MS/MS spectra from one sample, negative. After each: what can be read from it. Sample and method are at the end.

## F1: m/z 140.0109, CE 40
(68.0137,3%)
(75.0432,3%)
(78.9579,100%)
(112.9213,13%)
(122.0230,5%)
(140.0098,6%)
Ion C2H7NO4P-, likely [M-H]- of C2H8NO4P; structure open. RT 33 s.
Candidates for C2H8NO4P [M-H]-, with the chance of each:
  Ethanolamine phosphate, NCCOP(=O)(O)O (31%)
  [methoxy(methyl)amino]phosphonic acid, CON(C)P(=O)(O)O (5%)
  something else (64%)
Peak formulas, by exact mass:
  m/z 78.9579 O3P-
  m/z 140.0098 C2H7NO4P- (precursor)

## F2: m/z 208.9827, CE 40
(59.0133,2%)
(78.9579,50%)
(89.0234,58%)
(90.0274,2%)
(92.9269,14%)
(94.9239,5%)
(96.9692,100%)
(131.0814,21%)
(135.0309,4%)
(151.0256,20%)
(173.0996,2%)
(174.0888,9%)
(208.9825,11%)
No formula scored well. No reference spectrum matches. RT 35 s.

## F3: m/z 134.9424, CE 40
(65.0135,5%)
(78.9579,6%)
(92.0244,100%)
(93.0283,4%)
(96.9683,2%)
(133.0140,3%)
Likely inorganic or metal-containing ion. This scan alone may not settle the call. The spectrum may be mixed. RT 33 s.

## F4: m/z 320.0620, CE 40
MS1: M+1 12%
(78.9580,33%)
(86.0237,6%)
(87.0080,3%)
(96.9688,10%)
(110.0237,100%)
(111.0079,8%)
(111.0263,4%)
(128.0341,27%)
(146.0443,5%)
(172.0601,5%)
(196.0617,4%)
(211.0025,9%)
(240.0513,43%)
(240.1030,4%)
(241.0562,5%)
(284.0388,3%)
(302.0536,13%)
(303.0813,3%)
No formula scored well. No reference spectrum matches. RT 35 s.

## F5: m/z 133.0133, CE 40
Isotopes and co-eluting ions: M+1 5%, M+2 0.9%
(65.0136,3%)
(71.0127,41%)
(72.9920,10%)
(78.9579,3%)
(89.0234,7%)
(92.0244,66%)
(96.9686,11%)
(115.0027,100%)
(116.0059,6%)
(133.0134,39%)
Tentatively Malic acid, O=C(O)CC(O)C(=O)O or a related isomer (C4H6O5, [M-H]-). RT 35 s.
Candidates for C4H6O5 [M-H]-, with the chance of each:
  Malic acid, O=C(O)CC(O)C(=O)O (23%)
  2,4,4-trihydroxybut-3-enoic acid, O=C(O)C(O)C=C(O)O (7%)
  2,3-dihydroxy-4-oxobutanoic acid, O=CC(O)C(O)C(=O)O (4%)
  something else (66%)
Peak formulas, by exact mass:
  m/z 71.0127 C3H3O2-
  m/z 72.9920 C2HO3-
  m/z 89.0234 C3H5O3-
  m/z 115.0027 C4H3O4-
  m/z 133.0134 C4H5O5- (precursor)

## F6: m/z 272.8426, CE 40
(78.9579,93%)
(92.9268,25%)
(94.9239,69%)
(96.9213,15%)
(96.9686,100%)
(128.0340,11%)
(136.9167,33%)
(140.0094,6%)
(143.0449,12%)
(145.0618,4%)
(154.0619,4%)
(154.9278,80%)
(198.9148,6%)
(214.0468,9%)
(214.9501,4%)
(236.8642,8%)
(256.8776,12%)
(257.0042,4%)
Likely inorganic or metal-containing ion. RT 33 s.

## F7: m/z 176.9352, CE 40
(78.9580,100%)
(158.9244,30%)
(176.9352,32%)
Likely inorganic or metal-containing ion. RT 35 s.

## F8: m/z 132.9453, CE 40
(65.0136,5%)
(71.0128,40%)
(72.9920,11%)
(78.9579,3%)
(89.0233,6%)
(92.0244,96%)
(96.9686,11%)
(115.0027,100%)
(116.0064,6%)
No formula scored well. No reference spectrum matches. The spectrum may be mixed. RT 32 s.

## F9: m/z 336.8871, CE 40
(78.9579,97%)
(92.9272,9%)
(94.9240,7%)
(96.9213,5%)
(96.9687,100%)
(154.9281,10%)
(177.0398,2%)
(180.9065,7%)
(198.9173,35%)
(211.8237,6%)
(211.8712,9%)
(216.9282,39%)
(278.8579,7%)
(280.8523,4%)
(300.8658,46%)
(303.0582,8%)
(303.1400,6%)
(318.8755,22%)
Likely inorganic or metal-containing ion. RT 34 s.

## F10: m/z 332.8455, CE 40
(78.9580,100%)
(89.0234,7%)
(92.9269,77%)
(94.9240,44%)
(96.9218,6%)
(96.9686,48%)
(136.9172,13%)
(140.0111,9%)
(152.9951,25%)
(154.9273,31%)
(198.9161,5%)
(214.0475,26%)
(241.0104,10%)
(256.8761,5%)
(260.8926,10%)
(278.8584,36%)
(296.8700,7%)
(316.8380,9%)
Likely inorganic or metal-containing ion. RT 34 s.

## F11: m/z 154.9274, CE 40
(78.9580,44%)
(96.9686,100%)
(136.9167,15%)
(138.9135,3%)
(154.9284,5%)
Likely inorganic or metal-containing ion. RT 34 s.

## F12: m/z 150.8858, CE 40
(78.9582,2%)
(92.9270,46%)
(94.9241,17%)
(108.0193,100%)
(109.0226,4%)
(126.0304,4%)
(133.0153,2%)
Likely inorganic or metal-containing ion. This scan alone may not settle the call. The spectrum may be mixed. RT 32 s.

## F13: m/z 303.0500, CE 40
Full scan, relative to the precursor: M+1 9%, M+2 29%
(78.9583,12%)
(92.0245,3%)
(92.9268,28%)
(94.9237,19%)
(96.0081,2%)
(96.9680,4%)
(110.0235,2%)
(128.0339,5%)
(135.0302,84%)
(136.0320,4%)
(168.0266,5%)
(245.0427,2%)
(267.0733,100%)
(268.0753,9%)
Ion C10H12ClN4O5-, likely [M+Cl]- of C10H12N4O5; structure open. RT 32 s.

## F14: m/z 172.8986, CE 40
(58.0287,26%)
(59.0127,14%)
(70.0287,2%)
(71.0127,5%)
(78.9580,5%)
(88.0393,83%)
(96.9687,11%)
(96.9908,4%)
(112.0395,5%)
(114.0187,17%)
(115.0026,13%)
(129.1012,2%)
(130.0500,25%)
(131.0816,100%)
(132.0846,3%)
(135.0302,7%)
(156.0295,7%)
No formula scored well. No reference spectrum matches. The spectrum may be mixed. RT 33 s.

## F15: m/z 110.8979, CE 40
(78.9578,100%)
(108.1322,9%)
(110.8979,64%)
Likely inorganic or metal-containing ion. This scan alone may not settle the call. RT 34 s.

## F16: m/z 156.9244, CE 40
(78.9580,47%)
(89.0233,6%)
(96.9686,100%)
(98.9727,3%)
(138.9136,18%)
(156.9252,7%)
Likely inorganic or metal-containing ion. RT 34 s.

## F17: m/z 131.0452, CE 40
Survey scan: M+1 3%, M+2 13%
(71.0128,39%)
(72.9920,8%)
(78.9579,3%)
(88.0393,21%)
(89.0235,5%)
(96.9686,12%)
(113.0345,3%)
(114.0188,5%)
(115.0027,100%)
Precursor loses HNCO to 88.0393. No formula scored well. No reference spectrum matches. RT 35 s.

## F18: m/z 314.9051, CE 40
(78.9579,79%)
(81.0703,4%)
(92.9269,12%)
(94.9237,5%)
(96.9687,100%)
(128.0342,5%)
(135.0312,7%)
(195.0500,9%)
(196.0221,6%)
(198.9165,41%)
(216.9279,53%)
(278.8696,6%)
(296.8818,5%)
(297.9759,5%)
Likely inorganic or metal-containing ion. RT 35 s.

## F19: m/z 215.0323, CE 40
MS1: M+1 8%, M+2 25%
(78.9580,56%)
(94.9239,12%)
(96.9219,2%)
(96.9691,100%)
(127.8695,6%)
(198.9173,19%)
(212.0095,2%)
Tentatively 2-C-Methylerythritol 4-phosphate, CC(O)(CO)C(O)COP(=O)(O)O (C5H13O7P, [M-H]-). Class: Organic phosphoric acids and derivatives. RT 36 s.
Candidates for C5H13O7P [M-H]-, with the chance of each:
  2-C-Methylerythritol 4-phosphate, CC(O)(CO)C(O)COP(=O)(O)O (56%)
  [(3S,4R)-3,4,5-trihydroxypentyl] dihydrogen phosphate, O=P(O)(O)OCCC(O)C(O)CO (in silico) (3%)
  something else (41%)
Peak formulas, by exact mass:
  m/z 78.9580 O3P-
  m/z 96.9691 H2O4P-

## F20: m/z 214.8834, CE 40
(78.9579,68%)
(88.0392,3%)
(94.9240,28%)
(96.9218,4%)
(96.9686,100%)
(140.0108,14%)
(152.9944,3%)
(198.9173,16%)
Likely inorganic or metal-containing ion. The spectrum may be mixed. RT 33 s.

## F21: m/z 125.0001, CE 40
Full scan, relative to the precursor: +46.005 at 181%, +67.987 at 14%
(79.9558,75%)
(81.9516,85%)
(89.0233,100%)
Likely inorganic or metal-containing ion. RT 34 s.

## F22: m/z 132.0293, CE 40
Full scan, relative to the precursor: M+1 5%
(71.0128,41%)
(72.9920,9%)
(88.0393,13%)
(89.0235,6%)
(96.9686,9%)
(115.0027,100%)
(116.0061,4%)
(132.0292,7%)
Tentatively Aspartic acid, NC(CC(=O)O)C(=O)O or a related isomer (C4H7NO4, [M-H]-). RT 35 s.
Candidates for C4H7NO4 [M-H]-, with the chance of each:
  Aspartic acid, NC(CC(=O)O)C(=O)O (48%)
  4-amino-2-hydroxy-4-oxobutanoic acid, NC(=O)CC(O)C(=O)O (9%)
  something else (43%)
Peak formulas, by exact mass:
  m/z 71.0128 C3H3O2-
  m/z 72.9920 C2HO3-
  m/z 88.0393 C3H6NO2-
  m/z 89.0235 C3H5O3-
  m/z 115.0027 C4H3O4-
  m/z 132.0292 C4H6NO4- (precursor)

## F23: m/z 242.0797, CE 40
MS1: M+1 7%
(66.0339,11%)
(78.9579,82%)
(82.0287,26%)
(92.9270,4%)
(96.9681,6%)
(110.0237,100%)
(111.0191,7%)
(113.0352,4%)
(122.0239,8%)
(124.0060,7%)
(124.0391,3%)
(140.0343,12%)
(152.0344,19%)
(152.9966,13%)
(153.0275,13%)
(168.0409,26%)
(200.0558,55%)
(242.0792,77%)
The ion is C7H17NO6P-. Class: Organic phosphoric acids and derivatives. This scan alone may not settle the call. RT 33 s.
Peak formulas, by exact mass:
  m/z 66.0339 C4H4N-
  m/z 78.9579 O3P-
  m/z 82.0287 C4H4NO-
  m/z 96.9681 H2O4P-
  m/z 110.0237 C5H4NO2-
  m/z 122.0239 C6H4NO2-
  m/z 140.0343 C6H6NO3-
  m/z 152.0344 C7H6NO3-
  m/z 242.0792 C7H17NO6P- (precursor)

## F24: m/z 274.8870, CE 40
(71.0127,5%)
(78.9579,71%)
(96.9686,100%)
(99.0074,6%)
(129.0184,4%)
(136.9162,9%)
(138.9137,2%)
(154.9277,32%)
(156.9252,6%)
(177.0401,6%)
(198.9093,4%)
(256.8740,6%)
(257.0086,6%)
Likely inorganic or metal-containing ion. The spectrum may be mixed. RT 36 s.

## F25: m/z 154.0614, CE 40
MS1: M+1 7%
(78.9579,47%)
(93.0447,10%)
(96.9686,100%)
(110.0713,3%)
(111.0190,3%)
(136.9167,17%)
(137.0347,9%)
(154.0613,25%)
The ion is C6H8N3O2-. Much of the strong signal is not assigned to this ion. RT 33 s.

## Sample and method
Organism: Homo sapiens
Acquired on: Thermo Q Exactive HF-X Orbitrap
Preparation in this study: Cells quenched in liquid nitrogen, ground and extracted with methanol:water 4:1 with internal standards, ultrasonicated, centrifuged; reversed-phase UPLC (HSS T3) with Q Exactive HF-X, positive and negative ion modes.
Sample metadata: material: gastric cancer cells; strain: SNU-668 Erastin-resistant; genotype: ESRP1 knockdown (shRNA); method: negative ion mode; chromatography: Reversed phase; ACQUITY UPLC HSS T3 (100 x 2.1 mm, 1.8 µm)
Dataset: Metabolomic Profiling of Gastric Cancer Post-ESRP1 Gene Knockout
